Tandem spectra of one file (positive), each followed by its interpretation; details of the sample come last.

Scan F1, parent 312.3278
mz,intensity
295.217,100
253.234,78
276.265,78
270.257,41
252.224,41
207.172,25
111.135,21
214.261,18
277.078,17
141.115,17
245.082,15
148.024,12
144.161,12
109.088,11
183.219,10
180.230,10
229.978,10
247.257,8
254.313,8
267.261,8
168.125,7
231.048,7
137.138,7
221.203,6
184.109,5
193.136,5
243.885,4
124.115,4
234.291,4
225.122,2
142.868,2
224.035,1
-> Tentative composition C20H42NO+. Another ion of the same compound would help confirm this. Much of the strong signal is not assigned to this ion. It comes off at 31.7 min.

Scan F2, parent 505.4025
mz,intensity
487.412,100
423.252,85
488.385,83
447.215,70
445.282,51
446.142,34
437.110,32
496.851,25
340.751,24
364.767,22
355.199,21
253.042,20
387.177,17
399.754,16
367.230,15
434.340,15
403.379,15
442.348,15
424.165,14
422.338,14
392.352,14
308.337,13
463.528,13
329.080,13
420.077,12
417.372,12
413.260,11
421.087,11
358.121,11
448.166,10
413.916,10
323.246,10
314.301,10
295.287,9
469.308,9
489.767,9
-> Tentative composition C30H53N2O4+. A better scan would help confirm this. Much of the strong signal is not assigned to this ion. It comes off at 31.3 min.

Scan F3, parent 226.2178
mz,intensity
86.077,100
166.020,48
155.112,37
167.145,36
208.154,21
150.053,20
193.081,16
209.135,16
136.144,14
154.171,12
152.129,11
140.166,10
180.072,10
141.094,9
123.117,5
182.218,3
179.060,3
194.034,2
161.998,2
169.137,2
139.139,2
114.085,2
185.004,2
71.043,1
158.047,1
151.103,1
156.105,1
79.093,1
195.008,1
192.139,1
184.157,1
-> Tentative composition C14H28NO+. A better scan would help confirm this. Much of the strong signal is not assigned to this ion. It comes off at 31.4 min.

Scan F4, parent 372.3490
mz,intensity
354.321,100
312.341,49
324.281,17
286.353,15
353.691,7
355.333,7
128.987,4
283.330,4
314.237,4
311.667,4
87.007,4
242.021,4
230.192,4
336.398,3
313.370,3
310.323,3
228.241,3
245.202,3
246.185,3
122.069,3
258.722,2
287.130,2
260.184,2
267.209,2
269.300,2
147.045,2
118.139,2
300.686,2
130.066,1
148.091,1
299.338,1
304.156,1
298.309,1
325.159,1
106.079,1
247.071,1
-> Tentative composition C22H46NO3+. Much of the strong signal is not assigned to this ion. It comes off at 31.4 min.

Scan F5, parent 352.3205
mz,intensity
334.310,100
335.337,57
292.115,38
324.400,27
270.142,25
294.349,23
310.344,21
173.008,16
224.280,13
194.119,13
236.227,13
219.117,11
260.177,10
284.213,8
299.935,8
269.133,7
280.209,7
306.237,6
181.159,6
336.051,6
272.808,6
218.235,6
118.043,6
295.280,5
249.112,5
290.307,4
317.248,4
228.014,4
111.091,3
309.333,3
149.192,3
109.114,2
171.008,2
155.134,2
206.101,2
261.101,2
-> The ion is C20H43NNaO2+. Another ion of the same compound would help confirm this. Much of the strong signal is not assigned to this ion. It comes off at 31.5 min.

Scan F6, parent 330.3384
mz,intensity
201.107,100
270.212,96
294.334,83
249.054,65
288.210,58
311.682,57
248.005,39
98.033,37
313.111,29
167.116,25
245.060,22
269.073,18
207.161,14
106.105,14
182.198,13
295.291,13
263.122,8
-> The ion is C20H44NO2+. A better scan would help confirm this. Much of the strong signal is not assigned to this ion. It comes off at 31.2 min.

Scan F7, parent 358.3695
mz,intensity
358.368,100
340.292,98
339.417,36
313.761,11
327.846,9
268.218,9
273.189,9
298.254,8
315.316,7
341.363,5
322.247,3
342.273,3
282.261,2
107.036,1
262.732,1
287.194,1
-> Tentative composition C22H48NO2+. A better scan would help confirm this. It comes off at 31.1 min.

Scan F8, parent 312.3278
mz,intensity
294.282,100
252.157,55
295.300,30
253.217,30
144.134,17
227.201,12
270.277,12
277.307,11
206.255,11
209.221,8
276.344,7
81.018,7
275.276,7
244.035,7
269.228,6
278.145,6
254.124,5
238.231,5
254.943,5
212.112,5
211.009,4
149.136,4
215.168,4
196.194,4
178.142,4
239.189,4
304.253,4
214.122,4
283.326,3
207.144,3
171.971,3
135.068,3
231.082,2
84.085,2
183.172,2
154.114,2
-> The ion is C20H42NO+. A better scan would help confirm this. Much of the strong signal is not assigned to this ion. It comes off at 30.9 min.

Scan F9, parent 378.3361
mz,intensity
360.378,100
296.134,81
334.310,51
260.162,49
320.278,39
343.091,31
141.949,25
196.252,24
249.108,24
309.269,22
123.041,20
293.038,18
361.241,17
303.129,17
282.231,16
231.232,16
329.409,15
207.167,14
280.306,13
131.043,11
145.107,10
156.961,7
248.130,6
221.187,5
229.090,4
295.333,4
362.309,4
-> The ion is C22H45NNaO2+. Another ion of the same compound would help confirm this. Much of the strong signal is not assigned to this ion. It comes off at 31.2 min.

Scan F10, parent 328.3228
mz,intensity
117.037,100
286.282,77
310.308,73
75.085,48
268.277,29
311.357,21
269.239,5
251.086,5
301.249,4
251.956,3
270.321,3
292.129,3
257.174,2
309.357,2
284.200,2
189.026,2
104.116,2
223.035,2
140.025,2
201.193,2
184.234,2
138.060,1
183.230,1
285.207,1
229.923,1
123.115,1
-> Tentative composition C20H42NO2+. A better scan would help confirm this. Much of the strong signal is not assigned to this ion. It comes off at 31.1 min.

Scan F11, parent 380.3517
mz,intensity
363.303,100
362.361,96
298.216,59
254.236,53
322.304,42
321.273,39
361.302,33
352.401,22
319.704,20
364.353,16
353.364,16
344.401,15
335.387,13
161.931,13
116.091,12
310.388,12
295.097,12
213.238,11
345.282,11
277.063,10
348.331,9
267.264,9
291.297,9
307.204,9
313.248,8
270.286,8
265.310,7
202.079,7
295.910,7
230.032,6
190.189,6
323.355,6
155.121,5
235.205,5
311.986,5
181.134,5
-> Tentative composition C22H47NNaO2+. Another ion of the same compound would help confirm this. Much of the strong signal is not assigned to this ion. It comes off at 31.5 min.

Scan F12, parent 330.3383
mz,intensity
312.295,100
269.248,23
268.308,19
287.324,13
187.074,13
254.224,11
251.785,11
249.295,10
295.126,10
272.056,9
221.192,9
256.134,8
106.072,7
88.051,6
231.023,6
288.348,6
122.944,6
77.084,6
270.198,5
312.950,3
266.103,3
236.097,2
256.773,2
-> Tentative composition C20H44NO2+. A better scan would help confirm this. Much of the strong signal is not assigned to this ion. It comes off at 31.7 min.

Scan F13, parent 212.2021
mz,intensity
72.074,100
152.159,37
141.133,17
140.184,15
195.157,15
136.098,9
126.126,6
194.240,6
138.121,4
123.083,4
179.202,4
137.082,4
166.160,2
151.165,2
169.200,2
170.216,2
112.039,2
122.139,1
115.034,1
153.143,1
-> The ion is C13H26NO+. A better scan would help confirm this. Much of the strong signal is not assigned to this ion. It comes off at 31.0 min.

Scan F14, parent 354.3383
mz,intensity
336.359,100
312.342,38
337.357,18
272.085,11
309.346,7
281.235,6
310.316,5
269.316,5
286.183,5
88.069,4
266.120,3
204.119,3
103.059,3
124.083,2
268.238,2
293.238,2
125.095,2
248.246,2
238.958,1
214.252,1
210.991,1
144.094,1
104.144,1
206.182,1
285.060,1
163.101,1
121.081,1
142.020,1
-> Tentative composition C22H44NO2+. Much of the strong signal is not assigned to this ion. It comes off at 31.5 min.

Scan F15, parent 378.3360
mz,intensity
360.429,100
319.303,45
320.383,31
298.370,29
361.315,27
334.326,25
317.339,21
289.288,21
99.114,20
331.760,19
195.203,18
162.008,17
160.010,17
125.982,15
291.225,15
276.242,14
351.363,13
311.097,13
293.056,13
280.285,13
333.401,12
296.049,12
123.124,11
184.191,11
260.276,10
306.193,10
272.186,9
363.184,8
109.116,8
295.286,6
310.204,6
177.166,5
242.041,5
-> Tentative composition C22H45NNaO2+. Another ion of the same compound would help confirm this. Much of the strong signal is not assigned to this ion. It comes off at 31.6 min.

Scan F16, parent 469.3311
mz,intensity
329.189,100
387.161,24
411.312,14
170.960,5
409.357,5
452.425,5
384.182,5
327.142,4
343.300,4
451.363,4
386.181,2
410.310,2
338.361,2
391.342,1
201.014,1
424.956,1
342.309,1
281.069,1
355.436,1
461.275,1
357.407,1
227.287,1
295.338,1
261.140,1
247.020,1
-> Tentative composition C28H46NaO4+. A better scan would help confirm this. Much of the strong signal is not assigned to this ion. It comes off at 31.1 min.

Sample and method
Species: Homo sapiens
Acquired on: LTQ Orbitrap Velos
Sample: strain: HEK293T; time: 48 h; treatment: viral protein NSP11 plasmid; material: cells
Data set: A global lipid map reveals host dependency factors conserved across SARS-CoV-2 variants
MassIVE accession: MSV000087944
